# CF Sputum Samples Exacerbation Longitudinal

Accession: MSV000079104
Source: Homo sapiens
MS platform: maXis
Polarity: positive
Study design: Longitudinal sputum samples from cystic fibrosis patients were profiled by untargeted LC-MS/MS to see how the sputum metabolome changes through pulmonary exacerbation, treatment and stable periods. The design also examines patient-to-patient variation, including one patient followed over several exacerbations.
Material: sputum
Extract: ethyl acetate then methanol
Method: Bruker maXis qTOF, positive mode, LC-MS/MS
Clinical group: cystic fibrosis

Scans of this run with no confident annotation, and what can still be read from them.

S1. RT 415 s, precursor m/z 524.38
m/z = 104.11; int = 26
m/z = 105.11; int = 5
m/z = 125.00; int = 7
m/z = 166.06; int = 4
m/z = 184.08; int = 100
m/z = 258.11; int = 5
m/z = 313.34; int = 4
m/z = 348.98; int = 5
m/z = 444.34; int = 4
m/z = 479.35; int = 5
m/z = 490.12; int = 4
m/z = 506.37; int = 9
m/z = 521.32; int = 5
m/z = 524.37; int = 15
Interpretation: Ion formula probably C26H55NO7P+.

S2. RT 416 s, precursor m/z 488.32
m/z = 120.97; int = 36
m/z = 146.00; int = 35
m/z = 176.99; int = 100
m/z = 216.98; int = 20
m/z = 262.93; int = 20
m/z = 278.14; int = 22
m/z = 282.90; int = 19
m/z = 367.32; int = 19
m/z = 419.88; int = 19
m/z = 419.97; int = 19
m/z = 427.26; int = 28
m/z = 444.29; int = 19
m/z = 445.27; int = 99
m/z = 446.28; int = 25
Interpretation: The ion is C23H48NNaO6P+. A better scan would help confirm this.

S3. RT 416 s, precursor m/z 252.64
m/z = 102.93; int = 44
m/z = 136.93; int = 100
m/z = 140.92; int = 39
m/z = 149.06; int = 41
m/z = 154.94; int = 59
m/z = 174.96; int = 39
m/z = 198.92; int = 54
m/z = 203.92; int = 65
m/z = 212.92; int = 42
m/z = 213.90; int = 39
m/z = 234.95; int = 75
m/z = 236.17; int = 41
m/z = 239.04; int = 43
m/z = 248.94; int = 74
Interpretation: Likely inorganic or metal-containing ion.

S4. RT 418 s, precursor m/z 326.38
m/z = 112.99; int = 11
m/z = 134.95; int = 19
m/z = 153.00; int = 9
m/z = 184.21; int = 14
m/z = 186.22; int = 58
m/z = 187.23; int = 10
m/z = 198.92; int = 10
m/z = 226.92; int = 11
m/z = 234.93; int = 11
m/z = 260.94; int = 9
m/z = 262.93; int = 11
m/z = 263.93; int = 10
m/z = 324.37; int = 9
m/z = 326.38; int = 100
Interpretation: Ion formula probably C22H48N+.

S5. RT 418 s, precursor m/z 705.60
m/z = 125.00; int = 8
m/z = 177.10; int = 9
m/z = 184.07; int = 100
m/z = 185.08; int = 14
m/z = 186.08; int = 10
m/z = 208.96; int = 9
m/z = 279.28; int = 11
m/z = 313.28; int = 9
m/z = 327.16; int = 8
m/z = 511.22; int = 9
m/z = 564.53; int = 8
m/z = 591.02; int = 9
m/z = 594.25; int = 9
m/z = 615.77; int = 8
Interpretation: Tentatively the lipid SM 34:0;O2 (C39H81N2O6P, [M+H]+).

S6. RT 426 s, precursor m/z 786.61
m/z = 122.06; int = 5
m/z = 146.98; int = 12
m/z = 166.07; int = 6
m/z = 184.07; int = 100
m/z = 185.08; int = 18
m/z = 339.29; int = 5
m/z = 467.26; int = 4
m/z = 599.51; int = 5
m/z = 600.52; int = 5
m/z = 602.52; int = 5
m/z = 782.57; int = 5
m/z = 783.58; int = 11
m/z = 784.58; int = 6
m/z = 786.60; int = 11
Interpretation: Ion formula probably C44H85NO8P+. A better scan would help confirm this.

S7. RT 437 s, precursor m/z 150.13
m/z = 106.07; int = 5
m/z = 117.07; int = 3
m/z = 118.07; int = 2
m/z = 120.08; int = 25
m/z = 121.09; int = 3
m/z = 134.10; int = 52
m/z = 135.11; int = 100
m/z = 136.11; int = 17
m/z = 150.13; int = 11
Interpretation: The ion is C10H16N+. A better scan would help confirm this.

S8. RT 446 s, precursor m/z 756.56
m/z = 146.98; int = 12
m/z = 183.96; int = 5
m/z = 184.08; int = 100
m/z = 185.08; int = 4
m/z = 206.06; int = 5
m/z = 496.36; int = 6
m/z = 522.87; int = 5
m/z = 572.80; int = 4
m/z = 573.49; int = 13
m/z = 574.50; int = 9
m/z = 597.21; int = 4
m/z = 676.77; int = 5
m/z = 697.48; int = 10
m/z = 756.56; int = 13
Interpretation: Tentatively the lipid PC 34:3 (C42H78NO8P, [M+H]+). A better scan would help confirm this.

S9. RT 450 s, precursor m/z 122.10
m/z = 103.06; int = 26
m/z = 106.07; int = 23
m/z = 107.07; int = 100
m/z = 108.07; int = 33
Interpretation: Tentatively N,N-Dimethylaniline, CN(C)c1ccccc1 or a related isomer (C8H11N, [M+H]+). Class: Pyridines and derivatives.
Chance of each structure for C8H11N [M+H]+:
N,N-Dimethylaniline, CN(C)c1ccccc1 (0.28)
2,4,6-Trimethylpyridine, Cc1cc(C)nc(C)c1 (0.05)
none of these (0.67)

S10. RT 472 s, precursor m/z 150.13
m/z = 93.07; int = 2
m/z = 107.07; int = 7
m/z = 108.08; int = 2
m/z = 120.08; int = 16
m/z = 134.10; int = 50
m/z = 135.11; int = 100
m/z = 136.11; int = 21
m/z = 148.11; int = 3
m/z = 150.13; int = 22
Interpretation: Ion formula probably C10H16N+. A better scan would help confirm this.

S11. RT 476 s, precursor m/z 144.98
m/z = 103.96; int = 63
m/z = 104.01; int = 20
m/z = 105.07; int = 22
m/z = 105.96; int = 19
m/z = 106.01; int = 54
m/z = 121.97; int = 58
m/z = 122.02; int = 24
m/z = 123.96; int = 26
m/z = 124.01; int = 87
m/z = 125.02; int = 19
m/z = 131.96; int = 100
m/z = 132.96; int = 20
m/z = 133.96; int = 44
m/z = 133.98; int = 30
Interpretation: Likely inorganic or metal-containing ion. A better scan would help confirm this.

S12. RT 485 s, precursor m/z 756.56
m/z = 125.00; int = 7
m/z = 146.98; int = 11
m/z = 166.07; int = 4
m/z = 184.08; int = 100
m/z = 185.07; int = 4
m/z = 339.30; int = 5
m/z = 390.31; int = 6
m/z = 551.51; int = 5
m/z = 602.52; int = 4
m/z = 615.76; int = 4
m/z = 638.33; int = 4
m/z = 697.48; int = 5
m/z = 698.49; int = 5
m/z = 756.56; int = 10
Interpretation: Ion C42H79NO8P+, likely [M+H]+ of C42H78NO8P; structure open. Class: Glycerophospholipids.

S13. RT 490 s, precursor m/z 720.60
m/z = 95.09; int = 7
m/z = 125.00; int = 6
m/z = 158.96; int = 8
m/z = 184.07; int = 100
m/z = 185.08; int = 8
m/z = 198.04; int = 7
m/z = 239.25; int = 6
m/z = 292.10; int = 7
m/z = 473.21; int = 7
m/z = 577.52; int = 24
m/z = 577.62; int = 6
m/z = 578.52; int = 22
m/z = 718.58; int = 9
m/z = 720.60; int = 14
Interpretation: Likely the lipid PC O-32:0 (C40H82NO7P, [M+H]+).

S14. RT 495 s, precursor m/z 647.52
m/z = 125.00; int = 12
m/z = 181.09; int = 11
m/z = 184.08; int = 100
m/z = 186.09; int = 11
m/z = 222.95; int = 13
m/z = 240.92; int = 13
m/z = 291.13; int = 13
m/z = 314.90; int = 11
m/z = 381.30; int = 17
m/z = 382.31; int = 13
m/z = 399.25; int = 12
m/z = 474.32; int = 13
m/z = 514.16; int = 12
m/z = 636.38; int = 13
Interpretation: Ion formula probably C35H72N2O6P+.

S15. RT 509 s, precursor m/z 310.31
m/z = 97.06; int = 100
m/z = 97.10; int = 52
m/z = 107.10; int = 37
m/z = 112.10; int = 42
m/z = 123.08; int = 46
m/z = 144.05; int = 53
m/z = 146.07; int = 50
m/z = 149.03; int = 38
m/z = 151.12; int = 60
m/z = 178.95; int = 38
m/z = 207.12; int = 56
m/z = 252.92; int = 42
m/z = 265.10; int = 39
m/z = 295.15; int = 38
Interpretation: Ion formula probably C20H40NO+. A better scan would help confirm this.

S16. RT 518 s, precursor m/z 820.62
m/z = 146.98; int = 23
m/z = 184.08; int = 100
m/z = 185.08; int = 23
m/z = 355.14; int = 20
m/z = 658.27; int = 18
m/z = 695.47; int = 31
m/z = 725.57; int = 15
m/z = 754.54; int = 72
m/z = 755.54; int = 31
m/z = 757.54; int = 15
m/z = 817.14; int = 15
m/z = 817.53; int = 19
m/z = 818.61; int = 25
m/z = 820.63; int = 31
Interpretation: Ion formula probably C46H88NNaO7P+. Another ion of the same compound would help confirm this.

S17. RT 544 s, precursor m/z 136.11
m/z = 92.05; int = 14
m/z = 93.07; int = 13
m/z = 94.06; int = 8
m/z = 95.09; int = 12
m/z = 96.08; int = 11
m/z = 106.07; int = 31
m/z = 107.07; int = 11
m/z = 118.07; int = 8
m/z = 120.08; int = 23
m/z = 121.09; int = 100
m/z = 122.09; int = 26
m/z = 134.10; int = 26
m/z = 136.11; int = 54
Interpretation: The ion is C9H14N+.

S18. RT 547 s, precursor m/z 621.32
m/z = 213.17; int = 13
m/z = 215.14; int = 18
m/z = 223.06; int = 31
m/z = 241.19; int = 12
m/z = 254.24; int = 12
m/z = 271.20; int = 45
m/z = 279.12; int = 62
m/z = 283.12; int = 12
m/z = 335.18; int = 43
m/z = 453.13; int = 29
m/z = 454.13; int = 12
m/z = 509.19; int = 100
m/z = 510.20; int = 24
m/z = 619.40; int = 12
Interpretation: The ion is C33H51O7P2+. A better scan would help confirm this.

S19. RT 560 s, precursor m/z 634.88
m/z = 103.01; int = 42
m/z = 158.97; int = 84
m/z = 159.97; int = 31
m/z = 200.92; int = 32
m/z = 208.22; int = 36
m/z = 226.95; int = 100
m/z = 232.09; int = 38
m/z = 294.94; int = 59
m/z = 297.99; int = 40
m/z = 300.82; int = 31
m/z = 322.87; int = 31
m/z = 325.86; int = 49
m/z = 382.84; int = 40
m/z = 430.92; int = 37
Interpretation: Likely inorganic or metal-containing ion.

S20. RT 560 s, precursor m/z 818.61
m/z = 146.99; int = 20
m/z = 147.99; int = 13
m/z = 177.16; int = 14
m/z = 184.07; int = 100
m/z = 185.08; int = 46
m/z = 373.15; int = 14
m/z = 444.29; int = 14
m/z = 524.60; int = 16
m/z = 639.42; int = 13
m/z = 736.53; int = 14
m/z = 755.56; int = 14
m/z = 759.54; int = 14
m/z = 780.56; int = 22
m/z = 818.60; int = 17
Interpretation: Tentatively the lipid PC O-40:7 (C48H84NO7P, [M+H]+).

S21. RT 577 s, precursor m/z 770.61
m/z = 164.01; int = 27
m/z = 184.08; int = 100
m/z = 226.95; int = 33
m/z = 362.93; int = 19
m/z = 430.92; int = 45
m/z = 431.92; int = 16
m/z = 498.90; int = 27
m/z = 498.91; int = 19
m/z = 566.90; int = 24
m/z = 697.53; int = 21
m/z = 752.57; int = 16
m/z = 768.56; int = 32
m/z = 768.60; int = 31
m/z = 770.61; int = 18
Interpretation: Tentatively the lipid PC O-36:3 (C44H85NO7P, [M]+).

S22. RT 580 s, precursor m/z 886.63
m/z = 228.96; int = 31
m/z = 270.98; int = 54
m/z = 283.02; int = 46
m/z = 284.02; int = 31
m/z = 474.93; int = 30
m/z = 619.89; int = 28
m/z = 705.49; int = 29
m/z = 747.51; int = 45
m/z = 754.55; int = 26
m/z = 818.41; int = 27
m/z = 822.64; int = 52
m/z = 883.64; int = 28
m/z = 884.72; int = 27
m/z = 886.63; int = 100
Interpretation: Ion formula probably C46H89NNaO13+. Another ion of the same compound would help confirm this.

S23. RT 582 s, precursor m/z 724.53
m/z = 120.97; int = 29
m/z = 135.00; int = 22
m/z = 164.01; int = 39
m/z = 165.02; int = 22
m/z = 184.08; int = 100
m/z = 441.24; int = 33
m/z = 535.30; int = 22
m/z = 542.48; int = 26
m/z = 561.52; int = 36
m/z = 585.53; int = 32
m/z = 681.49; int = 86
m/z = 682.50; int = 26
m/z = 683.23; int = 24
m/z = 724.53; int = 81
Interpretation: Ion formula probably C39H76NNaO7P+. Another ion of the same compound would help confirm this.

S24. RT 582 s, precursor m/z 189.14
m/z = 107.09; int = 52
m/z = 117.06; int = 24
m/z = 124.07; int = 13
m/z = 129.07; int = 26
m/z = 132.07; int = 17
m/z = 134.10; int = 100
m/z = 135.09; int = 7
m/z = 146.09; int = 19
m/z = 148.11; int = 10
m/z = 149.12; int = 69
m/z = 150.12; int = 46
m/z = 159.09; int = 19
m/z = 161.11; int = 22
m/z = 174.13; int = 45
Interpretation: The ion is C12H17N2+. A better scan would help confirm this.

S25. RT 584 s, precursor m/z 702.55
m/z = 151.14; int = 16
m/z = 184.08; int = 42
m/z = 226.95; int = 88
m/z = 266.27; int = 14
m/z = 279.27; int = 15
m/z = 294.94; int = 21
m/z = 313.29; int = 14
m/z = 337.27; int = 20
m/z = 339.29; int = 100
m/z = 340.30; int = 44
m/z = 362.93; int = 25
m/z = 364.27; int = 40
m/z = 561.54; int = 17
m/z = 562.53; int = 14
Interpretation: Ion formula probably C39H77NO7P+.

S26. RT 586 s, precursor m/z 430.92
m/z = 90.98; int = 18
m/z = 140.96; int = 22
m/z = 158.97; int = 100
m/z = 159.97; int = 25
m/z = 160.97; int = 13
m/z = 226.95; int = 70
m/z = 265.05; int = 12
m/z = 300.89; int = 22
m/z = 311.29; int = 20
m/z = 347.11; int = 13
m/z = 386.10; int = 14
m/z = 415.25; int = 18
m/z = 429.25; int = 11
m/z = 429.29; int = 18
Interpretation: Likely inorganic or metal-containing ion. A better scan would help confirm this.

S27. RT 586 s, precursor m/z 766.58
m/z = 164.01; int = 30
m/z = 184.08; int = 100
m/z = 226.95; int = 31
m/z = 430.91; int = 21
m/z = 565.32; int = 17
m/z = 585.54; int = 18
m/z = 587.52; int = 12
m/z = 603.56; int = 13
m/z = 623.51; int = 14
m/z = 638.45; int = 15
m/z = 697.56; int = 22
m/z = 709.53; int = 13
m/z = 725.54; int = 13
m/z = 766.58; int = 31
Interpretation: Ion formula probably C44H81NO7P+. A better scan would help confirm this.

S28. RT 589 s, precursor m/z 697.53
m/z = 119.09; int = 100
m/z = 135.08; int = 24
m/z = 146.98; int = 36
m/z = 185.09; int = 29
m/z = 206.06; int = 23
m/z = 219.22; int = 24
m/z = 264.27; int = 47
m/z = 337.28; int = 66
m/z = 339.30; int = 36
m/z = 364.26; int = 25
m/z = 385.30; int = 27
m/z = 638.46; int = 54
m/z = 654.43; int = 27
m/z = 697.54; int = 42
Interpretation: Ion formula probably C36H69N6O7+. The call may need more than this one scan.

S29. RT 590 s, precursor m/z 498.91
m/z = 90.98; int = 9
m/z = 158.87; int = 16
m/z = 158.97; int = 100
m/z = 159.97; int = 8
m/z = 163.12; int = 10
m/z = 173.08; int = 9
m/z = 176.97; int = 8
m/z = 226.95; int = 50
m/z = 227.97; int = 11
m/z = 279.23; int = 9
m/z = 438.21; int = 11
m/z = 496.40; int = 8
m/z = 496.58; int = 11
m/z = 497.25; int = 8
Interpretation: Likely inorganic or metal-containing ion.
